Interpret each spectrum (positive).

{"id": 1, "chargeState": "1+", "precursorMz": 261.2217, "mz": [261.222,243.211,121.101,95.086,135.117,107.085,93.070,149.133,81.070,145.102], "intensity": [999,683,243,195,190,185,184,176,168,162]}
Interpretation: Tentatively the lipid FA 18:3 (C18H30O2, [M+H-H2O]+). Confidence 0.54. RT = 11.0 min.
Peak formulas, by exact mass: m/z 261.222 C18H29O+ precursor | m/z 243.211 C18H27+ (loss of H2O) | m/z 149.133 C11H17+ | m/z 145.102 C11H13+ | m/z 135.117 C10H15+ | m/z 107.085 C8H11+ | m/z 95.086 C7H11+ | m/z 93.070 C7H9+ | m/z 81.070 C6H9+

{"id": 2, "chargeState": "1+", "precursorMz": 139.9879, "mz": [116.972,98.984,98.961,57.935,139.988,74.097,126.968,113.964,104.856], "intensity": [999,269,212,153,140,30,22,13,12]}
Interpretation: Reads as inorganic or metal-containing ion. Confidence 0.80. RT = 11.0 min

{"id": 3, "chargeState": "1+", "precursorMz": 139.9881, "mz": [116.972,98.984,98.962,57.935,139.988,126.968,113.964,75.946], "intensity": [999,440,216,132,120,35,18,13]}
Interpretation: Reads as inorganic or metal-containing ion. Confidence 0.80. RT = 10.9 min

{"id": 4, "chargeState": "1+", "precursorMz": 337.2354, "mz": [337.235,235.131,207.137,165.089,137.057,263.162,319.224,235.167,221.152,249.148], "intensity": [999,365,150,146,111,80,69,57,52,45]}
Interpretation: Best ion formula, uncertain: C18H34NaO4+. Confidence 0.80. RT = 10.9 min.
Peak formulas, by exact mass: m/z 337.235 C18H34NaO4+ precursor | m/z 319.224 C18H32NaO3+ (loss of H2O) | m/z 263.162 C14H24NaO3+ (loss of C4H10O) | m/z 235.167 C13H24NaO2+ | m/z 235.131 C12H20NaO3+ | m/z 221.152 C12H22NaO2+ | m/z 207.137 C11H20NaO2+ | m/z 165.089 C8H14NaO2+ | m/z 137.057 C6H10NaO2+

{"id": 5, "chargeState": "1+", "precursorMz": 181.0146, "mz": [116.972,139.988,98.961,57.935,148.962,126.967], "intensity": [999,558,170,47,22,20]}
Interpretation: Reads as inorganic or metal-containing ion. Confidence 0.80. RT = 10.9 min

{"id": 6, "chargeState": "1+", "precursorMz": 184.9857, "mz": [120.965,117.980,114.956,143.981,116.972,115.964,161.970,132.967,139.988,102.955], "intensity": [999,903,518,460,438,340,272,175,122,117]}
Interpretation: Reads as inorganic or metal-containing ion. Confidence 0.80. RT = 10.9 min

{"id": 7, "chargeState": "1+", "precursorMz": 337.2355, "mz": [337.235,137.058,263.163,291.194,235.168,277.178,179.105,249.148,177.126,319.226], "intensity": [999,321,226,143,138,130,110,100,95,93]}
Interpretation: Likely formula C18H34O4 ([M+Na]+, ion C18H34NaO4+). Confidence 0.87. RT = 10.8 min.
Peak formulas, by exact mass: m/z 337.235 C18H34NaO4+ precursor | m/z 291.194 C16H28NaO3+ (loss of C2H6O) | m/z 277.178 C15H26NaO3+ (loss of C3H8O) | m/z 263.163 C14H24NaO3+ (loss of C4H10O) | m/z 235.168 C13H24NaO2+ | m/z 179.105 C9H16NaO2+ | m/z 177.126 C10H18NaO+ | m/z 137.058 C6H10NaO2+

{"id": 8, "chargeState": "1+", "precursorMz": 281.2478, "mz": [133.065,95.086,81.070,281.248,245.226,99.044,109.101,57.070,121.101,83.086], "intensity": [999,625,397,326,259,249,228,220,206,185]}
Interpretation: Composition C18H33O2+; not identified further. Confidence 1.00. RT = 10.9 min.
Peak formulas, by exact mass: m/z 281.248 C18H33O2+ precursor | m/z 245.226 C18H29+ (loss of 2 H2O) | m/z 109.101 C8H13+ | m/z 99.044 C5H7O2+ | m/z 95.086 C7H11+ | m/z 83.086 C6H11+ | m/z 81.070 C6H9+ | m/z 57.070 C4H9+

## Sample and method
Mass spectrometer: Q Exactive
Study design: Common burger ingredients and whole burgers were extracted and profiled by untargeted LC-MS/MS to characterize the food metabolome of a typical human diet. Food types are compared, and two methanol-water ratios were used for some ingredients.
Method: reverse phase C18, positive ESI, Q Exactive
Material: Lettuce
Extract: methanol-water 1:1
Title: Burger ingredients common human diet
Accession: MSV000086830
